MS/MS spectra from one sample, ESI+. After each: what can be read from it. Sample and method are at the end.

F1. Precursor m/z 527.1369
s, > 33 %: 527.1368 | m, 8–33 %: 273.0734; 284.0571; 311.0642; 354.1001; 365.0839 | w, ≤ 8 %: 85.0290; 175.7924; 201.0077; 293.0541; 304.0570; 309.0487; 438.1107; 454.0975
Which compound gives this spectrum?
Precursor loses C6H10O5 to 365.0839. Fragments with one fitting formula: 85.0290 C4H5O2+. No formula scored well. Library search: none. RT = 18 s

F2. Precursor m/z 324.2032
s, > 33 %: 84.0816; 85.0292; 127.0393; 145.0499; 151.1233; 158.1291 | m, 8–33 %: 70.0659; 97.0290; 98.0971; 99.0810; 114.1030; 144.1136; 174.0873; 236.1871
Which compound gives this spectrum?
Fragments with one fitting formula: 151.1233 C9H15N2+, 85.0292 C4H5O2+, 84.0816 C5H10N+. Formula candidates: C15H26N5O3+, score 0.38. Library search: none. RT = 29 s

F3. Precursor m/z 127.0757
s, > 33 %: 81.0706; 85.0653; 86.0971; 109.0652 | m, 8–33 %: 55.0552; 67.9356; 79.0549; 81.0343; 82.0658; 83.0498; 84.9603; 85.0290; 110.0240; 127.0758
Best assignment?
Precursor loses H2O to 109.0652, C2H2O to 85.0653, C3H6 to 85.0290, CH2O2 to 81.0706. Fragments with one fitting formula: 109.0652 C7H9O+, 85.0653 C5H9O+, 81.0706 C6H9+. No formula scored well. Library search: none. RT = 134 s

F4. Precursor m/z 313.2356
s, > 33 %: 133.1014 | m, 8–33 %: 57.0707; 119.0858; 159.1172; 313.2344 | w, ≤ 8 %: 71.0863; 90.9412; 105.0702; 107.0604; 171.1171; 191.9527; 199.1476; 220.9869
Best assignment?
Fragments with one fitting formula: 107.0604 C6H7N2+, 105.0702 C8H9+. No formula scored well. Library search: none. RT = 377 s

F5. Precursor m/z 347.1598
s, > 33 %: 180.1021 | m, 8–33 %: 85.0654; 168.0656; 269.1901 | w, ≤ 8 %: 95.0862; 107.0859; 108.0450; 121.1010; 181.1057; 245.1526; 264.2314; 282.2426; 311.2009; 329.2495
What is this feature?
Ion formula probably C18H23N2O5+. This spectrum alone may not be enough to confirm it. RT = 267 s

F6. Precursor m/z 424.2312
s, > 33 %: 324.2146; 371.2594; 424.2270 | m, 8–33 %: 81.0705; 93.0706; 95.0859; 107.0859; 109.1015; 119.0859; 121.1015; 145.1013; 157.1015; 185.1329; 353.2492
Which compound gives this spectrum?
Fragments with one fitting formula: 157.1015 C12H13+, 145.1013 C11H13+, 81.0705 C6H9+. No formula scored well. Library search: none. RT = 255 s

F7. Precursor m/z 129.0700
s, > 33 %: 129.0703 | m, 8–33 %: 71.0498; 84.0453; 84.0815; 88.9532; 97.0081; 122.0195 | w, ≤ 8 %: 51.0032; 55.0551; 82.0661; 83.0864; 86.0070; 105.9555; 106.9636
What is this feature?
No formula scored well. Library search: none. RT = 235 s

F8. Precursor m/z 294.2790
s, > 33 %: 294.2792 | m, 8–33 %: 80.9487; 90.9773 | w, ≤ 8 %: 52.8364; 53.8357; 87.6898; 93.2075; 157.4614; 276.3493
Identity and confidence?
Ion formula C19H36NO+; adduct and structure open. This scan alone may not settle the call. RT = 446 s

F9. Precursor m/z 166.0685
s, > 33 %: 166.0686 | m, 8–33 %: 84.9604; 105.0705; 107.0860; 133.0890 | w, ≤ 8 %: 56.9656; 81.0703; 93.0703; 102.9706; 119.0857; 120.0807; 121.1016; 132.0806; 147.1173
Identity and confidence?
Precursor loses H2S to 132.0806. Fragments with one fitting formula: 120.0807 C8H10N+, 107.0860 C8H11+, 105.0705 C8H9+. No formula scored well. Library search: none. RT = 248 s

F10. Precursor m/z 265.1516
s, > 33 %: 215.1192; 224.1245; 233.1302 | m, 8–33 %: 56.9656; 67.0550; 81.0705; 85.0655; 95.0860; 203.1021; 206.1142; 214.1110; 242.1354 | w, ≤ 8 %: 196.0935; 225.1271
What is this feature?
Fragments with one fitting formula: 95.0860 C7H11+, 85.0655 C5H9O+, 81.0705 C6H9+. No formula scored well. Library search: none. RT = 281 s

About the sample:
Sample origin: Rattus norvegicus
Instrument: Q Exactive
Extract: methanol-water methanol-water (1:1)
Sleep: ad libitum
Latitude and longitude as deposited: 42.06 N, 87.67 W
Method: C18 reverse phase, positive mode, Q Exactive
Strain: Sprague Dawley
Material: feces
Time: time point 4
Treatment: prebiotic diet (GOS and polydextrose)
Project: ONR Primary - Stool and Plasma
Keywords: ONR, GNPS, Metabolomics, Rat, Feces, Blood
